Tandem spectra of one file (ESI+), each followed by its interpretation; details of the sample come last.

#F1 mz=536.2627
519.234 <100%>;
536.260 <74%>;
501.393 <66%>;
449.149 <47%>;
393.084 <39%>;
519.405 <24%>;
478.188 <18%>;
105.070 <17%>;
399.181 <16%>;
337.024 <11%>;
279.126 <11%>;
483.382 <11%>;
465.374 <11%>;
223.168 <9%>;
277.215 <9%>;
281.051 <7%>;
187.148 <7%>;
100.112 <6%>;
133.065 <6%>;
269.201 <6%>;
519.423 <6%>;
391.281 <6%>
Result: Small ions: 105.070 C8H9+, 100.112 C6H14N+. Eluted at 1.1 min.

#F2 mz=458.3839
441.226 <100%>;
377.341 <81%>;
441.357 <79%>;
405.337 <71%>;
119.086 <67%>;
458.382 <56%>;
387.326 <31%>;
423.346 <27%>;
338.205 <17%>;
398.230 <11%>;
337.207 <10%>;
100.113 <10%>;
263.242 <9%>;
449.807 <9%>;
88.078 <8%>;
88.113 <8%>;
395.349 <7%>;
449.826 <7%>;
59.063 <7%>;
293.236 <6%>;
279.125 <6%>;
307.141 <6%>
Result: Precursor loses NH3 to 441.357, H2O + NH3 to 423.346. Small ions: 119.086 C9H11+, 100.113 C6H14N+, 88.113 C5H14N+. Eluted at 1.1 min.

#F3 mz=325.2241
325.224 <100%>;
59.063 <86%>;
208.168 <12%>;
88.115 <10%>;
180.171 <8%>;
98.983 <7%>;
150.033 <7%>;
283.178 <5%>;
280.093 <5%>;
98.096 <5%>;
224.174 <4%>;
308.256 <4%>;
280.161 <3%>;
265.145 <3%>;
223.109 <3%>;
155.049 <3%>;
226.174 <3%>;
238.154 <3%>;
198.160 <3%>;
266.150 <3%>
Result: The ion is C14H34N2O4P+. Another ion of the same compound would help confirm this. Eluted at 1.2 min.

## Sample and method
Species: Homo sapiens
Method: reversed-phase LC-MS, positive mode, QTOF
Treatment: rest
Clinical group: scleroderma, low risk of PAH
Material: plasma
Project: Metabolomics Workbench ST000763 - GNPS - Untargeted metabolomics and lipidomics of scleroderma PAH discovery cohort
